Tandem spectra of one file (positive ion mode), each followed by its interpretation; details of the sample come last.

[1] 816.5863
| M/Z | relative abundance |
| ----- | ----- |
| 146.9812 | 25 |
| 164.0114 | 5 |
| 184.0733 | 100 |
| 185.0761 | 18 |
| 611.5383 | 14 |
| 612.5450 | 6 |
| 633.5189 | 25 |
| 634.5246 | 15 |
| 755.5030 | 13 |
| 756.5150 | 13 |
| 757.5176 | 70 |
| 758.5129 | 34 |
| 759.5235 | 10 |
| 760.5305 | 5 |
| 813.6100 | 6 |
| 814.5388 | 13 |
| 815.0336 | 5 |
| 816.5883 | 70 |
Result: Best ion formula, uncertain: C46H84NNaO7P+. Class: Glycerophospholipids. A better scan would help confirm this. (p = 0.81). Elutes at 697 s.

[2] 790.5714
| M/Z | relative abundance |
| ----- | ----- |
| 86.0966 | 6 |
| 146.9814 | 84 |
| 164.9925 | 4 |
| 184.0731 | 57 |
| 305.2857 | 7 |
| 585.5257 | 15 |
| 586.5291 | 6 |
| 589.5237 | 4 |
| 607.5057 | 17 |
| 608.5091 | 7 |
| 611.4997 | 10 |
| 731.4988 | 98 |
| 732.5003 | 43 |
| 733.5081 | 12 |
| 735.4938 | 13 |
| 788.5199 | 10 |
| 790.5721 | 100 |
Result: Losses from the precursor: C3H9N to 731.4988. Fragments: 731.4988 C41H73NaO7P+, 146.9814 C2H5NaO4P+, 86.0966 C5H12N+. Ion C44H82NNaO7P+, likely [M+Na]+ of C44H82NO7P; structure open. Class: Glycerophospholipids. (p = 0.71). Elutes at 731 s.

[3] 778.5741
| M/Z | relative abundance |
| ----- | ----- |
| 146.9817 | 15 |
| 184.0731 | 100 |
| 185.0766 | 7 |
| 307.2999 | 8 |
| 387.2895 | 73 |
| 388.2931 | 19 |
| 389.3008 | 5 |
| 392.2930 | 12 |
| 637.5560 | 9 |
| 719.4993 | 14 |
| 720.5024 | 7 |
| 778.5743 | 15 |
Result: Losses from the precursor: C3H9N to 719.4993. Main product ions: 719.4993 C42H72O7P+, 637.5560 C43H73O3+, 387.2895 C25H39O3+. Best ion formula, uncertain: C45H81NO7P+. Class: Glycerophospholipids. (p = 0.82). Elutes at 788 s.

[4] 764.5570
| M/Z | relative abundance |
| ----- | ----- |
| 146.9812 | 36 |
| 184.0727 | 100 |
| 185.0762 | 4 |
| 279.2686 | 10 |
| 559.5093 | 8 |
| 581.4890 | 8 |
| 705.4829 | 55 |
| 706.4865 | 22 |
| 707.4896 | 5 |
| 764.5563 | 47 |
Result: Losses from the precursor: C3H9N to 705.4829. Peaks explained: 705.4829 C39H71NaO7P+, 559.5093 C37H67O3+, 279.2686 C19H35O+, 146.9812 C2H5NaO4P+. Best ion formula, uncertain: C42H80NNaO7P+. (p = 0.64). Elutes at 662 s.

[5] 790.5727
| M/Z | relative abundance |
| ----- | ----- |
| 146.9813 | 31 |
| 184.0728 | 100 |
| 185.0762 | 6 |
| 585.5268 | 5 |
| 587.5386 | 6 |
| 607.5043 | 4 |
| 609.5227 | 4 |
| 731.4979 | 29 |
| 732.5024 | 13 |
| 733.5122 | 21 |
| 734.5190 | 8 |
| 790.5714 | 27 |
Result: Losses from the precursor: C3H9N to 731.4979. Fragments: 733.5122 C41H75NaO7P+, 731.4979 C41H73NaO7P+, 146.9813 C2H5NaO4P+. Best ion formula, uncertain: C44H82NNaO7P+. Class: Glycerophospholipids. (p = 0.74). Elutes at 792 s.

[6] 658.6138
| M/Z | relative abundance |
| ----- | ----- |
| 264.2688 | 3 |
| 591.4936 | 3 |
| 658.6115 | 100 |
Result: Best ion formula, uncertain: C41H81NNaO3+. Another ion of the same compound would help confirm this. Elutes at 768 s.

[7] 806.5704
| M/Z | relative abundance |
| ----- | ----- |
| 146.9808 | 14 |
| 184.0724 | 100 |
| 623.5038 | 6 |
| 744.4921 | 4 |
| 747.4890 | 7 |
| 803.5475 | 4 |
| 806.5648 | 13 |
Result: Peaks explained: 744.4921 C43H71NO7P+, 623.5038 C41H67O4+. Ion C46H81NO8P+, likely [M+H]+ of C46H80NO8P; structure open. Class: Glycerophospholipids. (p = 0.89). Elutes at 764 s.

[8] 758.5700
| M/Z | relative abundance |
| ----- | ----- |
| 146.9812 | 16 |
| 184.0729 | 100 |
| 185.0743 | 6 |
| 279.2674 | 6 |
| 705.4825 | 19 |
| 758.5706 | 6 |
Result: Ion C42H81NO8P+, likely [M+H]+ of C42H80NO8P; structure open. Class: Glycerophospholipids. A better scan would help confirm this. (p = 0.89). Elutes at 686 s.

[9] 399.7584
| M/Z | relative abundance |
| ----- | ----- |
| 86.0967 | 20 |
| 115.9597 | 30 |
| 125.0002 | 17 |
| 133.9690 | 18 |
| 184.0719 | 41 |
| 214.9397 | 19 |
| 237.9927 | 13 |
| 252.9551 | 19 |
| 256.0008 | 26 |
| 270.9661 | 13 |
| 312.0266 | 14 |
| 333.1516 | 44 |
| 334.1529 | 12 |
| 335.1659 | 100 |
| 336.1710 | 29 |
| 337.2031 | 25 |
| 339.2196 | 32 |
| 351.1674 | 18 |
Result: Small ions: 86.0967 C5H12N+. No formula scored well. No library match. Elutes at 798 s.

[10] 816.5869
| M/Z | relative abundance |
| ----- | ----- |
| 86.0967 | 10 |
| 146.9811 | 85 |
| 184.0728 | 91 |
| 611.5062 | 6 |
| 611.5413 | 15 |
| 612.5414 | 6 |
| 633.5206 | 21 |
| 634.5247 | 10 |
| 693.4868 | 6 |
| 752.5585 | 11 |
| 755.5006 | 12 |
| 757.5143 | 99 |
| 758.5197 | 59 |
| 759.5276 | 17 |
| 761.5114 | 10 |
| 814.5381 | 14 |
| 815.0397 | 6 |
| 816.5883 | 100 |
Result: Losses from the precursor: C3H9N to 757.5143. Best ion formula, uncertain: C46H84NNaO7P+. Class: Glycerophospholipids. (p = 0.82). Elutes at 777 s.

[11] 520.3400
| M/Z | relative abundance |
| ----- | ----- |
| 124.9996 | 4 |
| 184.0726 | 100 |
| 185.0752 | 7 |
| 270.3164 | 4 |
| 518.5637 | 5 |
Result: Assigned ions: 270.3164 C18H40N+, 124.9996 C2H6O4P+. Probably LPC 18:2, C26H50NO7P, as [M+H]+. (p = 0.84). Elutes at 643 s.

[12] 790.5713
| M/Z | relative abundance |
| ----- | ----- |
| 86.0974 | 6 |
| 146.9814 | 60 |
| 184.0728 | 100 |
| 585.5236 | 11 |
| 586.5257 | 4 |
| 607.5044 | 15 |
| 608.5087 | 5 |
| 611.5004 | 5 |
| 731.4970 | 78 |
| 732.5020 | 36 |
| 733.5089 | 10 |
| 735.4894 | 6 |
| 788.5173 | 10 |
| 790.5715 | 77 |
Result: Losses from the precursor: C3H9N to 731.4970. Fragment formulas: 731.4970 C41H73NaO7P+, 146.9814 C2H5NaO4P+. Best ion formula, uncertain: C44H82NNaO7P+. Class: Glycerophospholipids. (p = 0.75). Elutes at 696 s.

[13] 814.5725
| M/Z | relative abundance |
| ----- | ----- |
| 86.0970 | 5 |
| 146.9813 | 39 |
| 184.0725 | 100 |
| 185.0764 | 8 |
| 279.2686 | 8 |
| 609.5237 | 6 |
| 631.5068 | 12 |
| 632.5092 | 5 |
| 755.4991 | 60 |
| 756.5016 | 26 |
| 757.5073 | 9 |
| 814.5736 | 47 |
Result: Losses from the precursor: C3H9N to 755.4991. Fragments: 755.4991 C43H73NaO7P+, 279.2686 C19H35O+, 146.9813 C2H5NaO4P+. Best ion formula, uncertain: C46H82NNaO7P+. Class: Glycerophospholipids. (p = 0.68). Elutes at 615 s.

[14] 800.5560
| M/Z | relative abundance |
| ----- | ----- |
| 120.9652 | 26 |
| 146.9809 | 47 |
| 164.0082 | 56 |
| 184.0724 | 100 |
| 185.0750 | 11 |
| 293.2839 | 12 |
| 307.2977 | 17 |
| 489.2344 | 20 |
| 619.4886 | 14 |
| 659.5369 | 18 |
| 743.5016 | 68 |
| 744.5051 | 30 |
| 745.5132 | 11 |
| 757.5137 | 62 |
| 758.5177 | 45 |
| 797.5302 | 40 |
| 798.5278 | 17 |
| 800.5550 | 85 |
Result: Losses from the precursor: C2H8NO4P to 659.5369. Fragments: 757.5137 C43H75NaO7P+, 164.0082 C2H8NNaO4P+, 146.9809 C2H5NaO4P+. Best ion formula, uncertain: C45H80NNaO7P+. (p = 0.53). Elutes at 734 s.

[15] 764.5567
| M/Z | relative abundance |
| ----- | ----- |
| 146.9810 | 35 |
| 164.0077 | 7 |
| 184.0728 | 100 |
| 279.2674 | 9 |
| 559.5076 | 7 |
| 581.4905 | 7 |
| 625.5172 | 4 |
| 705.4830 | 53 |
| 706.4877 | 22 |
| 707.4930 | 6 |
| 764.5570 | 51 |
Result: Losses from the precursor: C3H9N to 705.4830. Fragments: 705.4830 C39H71NaO7P+, 279.2674 C19H35O+, 164.0077 C2H8NNaO4P+, 146.9810 C2H5NaO4P+. Best ion formula, uncertain: C42H80NNaO7P+. (p = 0.64). Elutes at 694 s.

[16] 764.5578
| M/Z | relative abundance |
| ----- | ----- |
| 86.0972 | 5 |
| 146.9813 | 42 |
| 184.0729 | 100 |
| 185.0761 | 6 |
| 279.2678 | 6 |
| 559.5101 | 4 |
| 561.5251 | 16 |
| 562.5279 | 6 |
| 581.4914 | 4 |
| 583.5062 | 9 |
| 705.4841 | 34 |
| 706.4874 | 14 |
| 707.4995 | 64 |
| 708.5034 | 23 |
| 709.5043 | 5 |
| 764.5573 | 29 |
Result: Losses from the precursor: C3H9N to 705.4841. Assigned ions: 707.4995 C39H73NaO7P+, 705.4841 C39H71NaO7P+, 561.5251 C37H69O3+, 146.9813 C2H5NaO4P+. Best ion formula, uncertain: C42H80NNaO7P+. (p = 0.64). Elutes at 790 s.

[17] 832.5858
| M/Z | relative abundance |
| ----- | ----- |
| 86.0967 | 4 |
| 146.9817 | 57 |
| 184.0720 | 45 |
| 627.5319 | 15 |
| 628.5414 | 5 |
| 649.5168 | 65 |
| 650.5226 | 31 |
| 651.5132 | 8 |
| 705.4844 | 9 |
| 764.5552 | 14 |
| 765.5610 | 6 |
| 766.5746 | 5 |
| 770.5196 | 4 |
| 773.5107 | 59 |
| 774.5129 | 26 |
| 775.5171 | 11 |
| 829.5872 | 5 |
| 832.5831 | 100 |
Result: Losses from the precursor: C3H9N to 773.5107. Assigned ions: 773.5107 C43H75NaO8P+, 146.9817 C2H5NaO4P+, 86.0967 C5H12N+. Best ion formula, uncertain: C46H84NNaO8P+. Class: Glycerophospholipids. (p = 0.61). Elutes at 784 s.

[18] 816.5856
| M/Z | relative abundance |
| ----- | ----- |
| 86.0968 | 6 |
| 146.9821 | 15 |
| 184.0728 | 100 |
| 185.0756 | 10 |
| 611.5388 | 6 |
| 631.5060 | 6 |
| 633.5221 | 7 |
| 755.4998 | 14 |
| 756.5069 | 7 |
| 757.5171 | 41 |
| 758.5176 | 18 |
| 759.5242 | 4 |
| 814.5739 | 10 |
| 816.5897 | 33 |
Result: Main product ions: 757.5171 C43H75NaO7P+, 146.9821 C2H5NaO4P+. Best ion formula, uncertain: C46H84NNaO7P+. Class: Glycerophospholipids. (p = 0.66). Elutes at 666 s.

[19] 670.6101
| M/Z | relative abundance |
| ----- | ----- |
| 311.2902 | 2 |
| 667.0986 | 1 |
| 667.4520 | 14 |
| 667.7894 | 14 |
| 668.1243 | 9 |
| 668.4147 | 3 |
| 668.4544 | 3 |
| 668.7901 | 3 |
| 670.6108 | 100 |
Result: The ion is C42H81NNaO3+. Another ion of the same compound would help confirm this. Elutes at 706 s.

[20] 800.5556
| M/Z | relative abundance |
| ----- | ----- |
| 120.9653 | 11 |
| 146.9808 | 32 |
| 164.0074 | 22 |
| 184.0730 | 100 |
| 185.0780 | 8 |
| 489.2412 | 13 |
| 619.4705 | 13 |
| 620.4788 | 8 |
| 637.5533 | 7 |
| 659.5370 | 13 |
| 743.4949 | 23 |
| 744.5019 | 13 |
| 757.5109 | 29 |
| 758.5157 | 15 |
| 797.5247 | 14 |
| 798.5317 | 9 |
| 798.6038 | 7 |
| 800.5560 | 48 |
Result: Losses from the precursor: C2H8NO4P to 659.5370. Best ion formula, uncertain: C45H80NNaO7P+. (p = 0.53). Elutes at 767 s.

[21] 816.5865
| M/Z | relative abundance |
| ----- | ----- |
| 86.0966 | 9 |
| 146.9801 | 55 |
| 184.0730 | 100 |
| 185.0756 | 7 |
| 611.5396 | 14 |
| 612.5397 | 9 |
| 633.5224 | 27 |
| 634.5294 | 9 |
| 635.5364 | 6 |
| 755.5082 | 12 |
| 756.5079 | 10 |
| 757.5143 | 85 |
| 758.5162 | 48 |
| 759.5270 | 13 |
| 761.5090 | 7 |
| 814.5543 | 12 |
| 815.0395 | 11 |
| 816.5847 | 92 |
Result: Losses from the precursor: C3H9N to 757.5143. Main product ions: 759.5270 C43H77NaO7P+, 757.5143 C43H75NaO7P+, 86.0966 C5H12N+. Best ion formula, uncertain: C46H84NNaO7P+. Class: Glycerophospholipids. (p = 0.66). Elutes at 740 s.

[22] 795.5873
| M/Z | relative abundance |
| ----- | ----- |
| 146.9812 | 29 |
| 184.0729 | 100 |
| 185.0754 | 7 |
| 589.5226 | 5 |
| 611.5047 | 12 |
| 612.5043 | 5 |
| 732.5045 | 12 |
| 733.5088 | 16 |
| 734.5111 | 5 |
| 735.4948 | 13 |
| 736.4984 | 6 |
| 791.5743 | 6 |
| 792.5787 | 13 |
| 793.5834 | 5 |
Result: Peaks explained: 733.5088 C38H74N2O9P+, 611.5047 C40H67O4+. Probably PC 33:1;O2, C41H80NO10P, as [M+NH4]+. (p = 0.76). Elutes at 781 s.

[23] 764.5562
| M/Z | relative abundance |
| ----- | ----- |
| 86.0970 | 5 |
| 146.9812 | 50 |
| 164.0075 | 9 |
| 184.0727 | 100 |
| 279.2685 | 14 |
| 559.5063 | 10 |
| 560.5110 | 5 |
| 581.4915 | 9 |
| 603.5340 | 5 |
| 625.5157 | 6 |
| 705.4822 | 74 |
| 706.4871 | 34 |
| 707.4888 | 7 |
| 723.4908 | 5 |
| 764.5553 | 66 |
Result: Losses from the precursor: C3H9N to 705.4822. Best ion formula, uncertain: C42H80NNaO7P+. (p = 0.64). Elutes at 724 s.

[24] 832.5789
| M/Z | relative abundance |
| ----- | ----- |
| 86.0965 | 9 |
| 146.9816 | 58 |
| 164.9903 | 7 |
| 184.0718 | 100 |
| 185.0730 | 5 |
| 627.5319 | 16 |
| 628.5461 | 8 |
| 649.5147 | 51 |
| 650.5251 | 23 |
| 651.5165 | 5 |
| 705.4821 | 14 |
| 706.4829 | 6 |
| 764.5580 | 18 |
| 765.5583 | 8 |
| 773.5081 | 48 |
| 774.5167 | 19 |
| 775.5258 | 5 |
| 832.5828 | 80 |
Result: Assigned ions: 773.5081 C43H75NaO8P+, 146.9816 C2H5NaO4P+, 86.0965 C5H12N+. Best ion formula, uncertain: C46H84NNaO8P+. Class: Glycerophospholipids. (p = 0.61). Elutes at 683 s.

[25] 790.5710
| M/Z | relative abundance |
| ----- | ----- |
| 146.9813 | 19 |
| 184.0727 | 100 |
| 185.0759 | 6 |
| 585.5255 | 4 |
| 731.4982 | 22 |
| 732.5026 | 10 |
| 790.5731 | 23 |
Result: Losses from the precursor: C3H9N to 731.4982. Fragment formulas: 731.4982 C41H73NaO7P+, 585.5255 C39H69O3+, 146.9813 C2H5NaO4P+. Best ion formula, uncertain: C44H82NNaO7P+. Class: Glycerophospholipids. (p = 0.74). Elutes at 667 s.

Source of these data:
Source given for the study: food metagenome
Acquired on: maXis
Extract: ethanol-water (19:1)
Method: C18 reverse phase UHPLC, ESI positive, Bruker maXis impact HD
Material: Lamb_chop_loin_shoulder_raw
Setting: solid material, frozen
Dataset: GFOP - Food - Beverage - Data set 1
Tags: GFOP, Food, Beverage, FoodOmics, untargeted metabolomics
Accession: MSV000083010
